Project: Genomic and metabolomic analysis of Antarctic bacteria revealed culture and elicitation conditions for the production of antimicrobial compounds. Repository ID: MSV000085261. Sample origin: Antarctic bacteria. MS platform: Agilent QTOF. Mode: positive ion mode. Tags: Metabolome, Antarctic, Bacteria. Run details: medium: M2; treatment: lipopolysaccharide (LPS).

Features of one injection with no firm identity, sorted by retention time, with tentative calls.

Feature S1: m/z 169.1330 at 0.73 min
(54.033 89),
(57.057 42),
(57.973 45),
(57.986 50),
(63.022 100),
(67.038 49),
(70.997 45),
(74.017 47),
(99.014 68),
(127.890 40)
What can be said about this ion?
Ion formula probably C9H17N2O+. Much of the strong signal is not assigned to this ion.

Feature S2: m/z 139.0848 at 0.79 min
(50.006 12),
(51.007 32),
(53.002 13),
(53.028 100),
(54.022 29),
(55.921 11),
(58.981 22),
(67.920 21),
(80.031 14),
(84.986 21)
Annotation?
Ion formula probably C7H11N2O+. A better scan would help confirm this. Much of the strong signal is not assigned to this ion.

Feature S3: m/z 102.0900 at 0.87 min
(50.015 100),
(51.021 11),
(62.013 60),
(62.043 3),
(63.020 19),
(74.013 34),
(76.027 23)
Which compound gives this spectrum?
Ion formula probably C5H12NO+. A better scan would help confirm this. Much of the strong signal is not assigned to this ion.

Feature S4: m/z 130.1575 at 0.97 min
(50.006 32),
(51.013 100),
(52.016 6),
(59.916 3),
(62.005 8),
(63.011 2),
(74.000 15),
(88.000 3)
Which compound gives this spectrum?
Ion formula probably C8H20N+. Much of the strong signal is not assigned to this ion.

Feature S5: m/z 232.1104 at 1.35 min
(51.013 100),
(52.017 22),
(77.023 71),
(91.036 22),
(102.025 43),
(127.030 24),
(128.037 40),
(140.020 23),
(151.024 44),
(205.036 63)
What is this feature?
Ion formula probably C15H15NNa+. Another ion of the same compound would help confirm this. Much of the strong signal is not assigned to this ion.

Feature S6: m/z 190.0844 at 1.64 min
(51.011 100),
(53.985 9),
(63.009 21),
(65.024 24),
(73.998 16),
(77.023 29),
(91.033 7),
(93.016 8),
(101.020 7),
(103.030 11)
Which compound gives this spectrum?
Ion formula probably C11H12NO2+. A better scan would help confirm this. Estimated probability 0.69.

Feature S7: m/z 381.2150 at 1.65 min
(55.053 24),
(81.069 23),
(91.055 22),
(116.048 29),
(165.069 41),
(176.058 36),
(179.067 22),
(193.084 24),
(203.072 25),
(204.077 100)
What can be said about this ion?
Fragments with one fitting formula: 55.053 C4H7+.

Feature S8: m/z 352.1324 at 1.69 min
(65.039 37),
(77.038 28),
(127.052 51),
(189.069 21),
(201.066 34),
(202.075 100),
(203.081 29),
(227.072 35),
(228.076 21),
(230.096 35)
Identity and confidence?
Likely metal adduct ion. Estimated probability 0.56.
